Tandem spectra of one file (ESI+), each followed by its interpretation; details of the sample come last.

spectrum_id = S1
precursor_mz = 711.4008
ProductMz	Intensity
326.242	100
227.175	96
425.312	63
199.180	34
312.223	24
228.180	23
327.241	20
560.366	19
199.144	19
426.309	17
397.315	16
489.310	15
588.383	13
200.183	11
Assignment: No formula scored well. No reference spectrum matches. RT 270 s.

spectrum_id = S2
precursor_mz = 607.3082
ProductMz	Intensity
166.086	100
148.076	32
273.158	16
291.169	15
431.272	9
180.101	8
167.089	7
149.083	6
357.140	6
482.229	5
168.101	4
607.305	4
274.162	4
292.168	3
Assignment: Fragments: 291.169 C16H23N2O3+, 273.158 C16H21N2O2+, 180.101 C10H14NO2+, 168.101 C9H14NO2+, 166.086 C9H12NO2+, 148.076 C9H10NO+. Likely formula C33H42N4O7 ([M+H]+, ion C33H43N4O7+). Likely class: Tetrapyrroles and derivatives. RT 301 s.

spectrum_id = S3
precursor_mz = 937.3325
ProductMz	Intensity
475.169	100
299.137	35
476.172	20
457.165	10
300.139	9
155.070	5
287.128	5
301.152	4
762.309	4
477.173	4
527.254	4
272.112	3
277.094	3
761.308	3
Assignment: Fragment formulas: 299.137 C17H19N2O3+, 155.070 C8H11O3+. Tentatively Bilirubin diglucuronide, C=CC1=C(C)C(=Cc2[nH]c(Cc3[nH]c(C=C4NC(=O)C(C)=C4C=C)c(C)c3CCC(=O)OC3OC(C(=O)O)C(O)C(O)C3O)c(CCC(=O)OC3OC(C(=O)O)C(O)C(O)C3O)c2C)NC1=O or a related isomer (C45H52N4O18, [M+H]+). Likely class: Tetrapyrroles and derivatives. RT 303 s.
Possible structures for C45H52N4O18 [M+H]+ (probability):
  Bilirubin diglucuronide, C=CC1=C(C)C(=Cc2[nH]c(Cc3[nH]c(C=C4NC(=O)C(C)=C4C=C)c(C)c3CCC(=O)OC3OC(C(=O)O)C(O)C(O)C3O)c(CCC(=O)OC3OC(C(=O)O)C(O)C(O)C3O)c2C)NC1=O (30%)
  C=CC1=C(C)C(OC(=O)C2OC(O)C(O)C(O)C2O)=NC1=Cc1[nH]c(Cc2[nH]c(C=C3N=C(OC(=O)C4OC(O)C(O)C(O)C4O)C(C=C)=C3C)c(C)c2CCC(=O)O)c(CCC(=O)O)c1C (4%)
  other (66%)

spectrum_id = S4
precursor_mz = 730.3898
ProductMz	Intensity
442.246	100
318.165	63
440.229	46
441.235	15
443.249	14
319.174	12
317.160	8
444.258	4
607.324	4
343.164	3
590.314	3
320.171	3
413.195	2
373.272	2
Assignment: Tentative formulas, best first: C43H56NO9+ (score 0.17, explains 92%). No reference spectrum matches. RT 296 s.

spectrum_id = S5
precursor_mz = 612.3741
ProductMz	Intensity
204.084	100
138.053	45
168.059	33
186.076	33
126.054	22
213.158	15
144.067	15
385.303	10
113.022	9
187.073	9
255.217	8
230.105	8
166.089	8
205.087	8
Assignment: Ion formula probably C32H54NO10+. A better scan would help confirm this. Some main peaks are unassigned, so the spectrum may be mixed. RT 297 s.

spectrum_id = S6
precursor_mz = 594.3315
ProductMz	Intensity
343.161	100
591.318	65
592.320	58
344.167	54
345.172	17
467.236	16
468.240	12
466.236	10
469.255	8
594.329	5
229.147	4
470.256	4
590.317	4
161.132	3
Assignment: Ion formula probably C33H45N4O6+. The selected precursor is its M+1 isotope peak. RT 271 s.

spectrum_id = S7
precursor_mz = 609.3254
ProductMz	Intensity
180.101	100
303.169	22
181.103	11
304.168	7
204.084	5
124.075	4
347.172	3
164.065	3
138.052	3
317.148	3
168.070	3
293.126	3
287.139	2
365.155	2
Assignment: Main product ions: 304.168 C21H22NO+, 303.169 C17H23N2O3+, 180.101 C10H14NO2+. Likely formula C33H44N4O7 ([M+H]+, ion C33H45N4O7+). Likely class: Tetrapyrroles and derivatives. RT 281 s.
Possible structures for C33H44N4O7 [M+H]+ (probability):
  CCC1=C(C)C(Cc2[nH]c(Cc3[nH]c(CC4NC(=O)C(C)=C4CCO)c(C)c3CCC(=O)O)c(CCC(=O)O)c2C)NC1=O (30%)
  CC=C1C(=O)NC(Cc2[nH]c(Cc3[nH]c(=CC4NC(=O)C(C)C4CC)c(=CO)c3CCC(=O)O)c(CCC(=O)O)c2C)C1C (4%)
  CCC1C(=O)NC(Cc2[nH]c(Cc3[nH]c(C=C4NC(=O)C(C)C4CC)c(C)c3CCC(=O)O)c(CCC(=O)O)c2C)C1=CO (4%)
  other (62%)

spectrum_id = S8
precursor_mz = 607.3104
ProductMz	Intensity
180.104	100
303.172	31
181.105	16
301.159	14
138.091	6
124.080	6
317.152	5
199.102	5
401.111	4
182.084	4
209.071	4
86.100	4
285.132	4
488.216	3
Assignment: Assigned ions: 303.172 C22H23O+, 301.159 C22H21O+. Ion formula probably C33H43N4O7+. RT 279 s.

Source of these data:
The study covers: Homo sapiens, Bacteria
Mass spectrometer: Orbitrap Fusion
Preparation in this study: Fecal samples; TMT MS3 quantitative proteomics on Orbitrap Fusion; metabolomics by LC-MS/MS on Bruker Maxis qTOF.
Study design: Fecal samples from patients with ulcerative colitis of varying endoscopic severity were profiled by metabolomics and TMT metaproteomics. The design compares severity groups (UC 1 to 5) based on clinical endoscopic scores.
Data set: UC Severity Multiomics MSV000082094
Keywords: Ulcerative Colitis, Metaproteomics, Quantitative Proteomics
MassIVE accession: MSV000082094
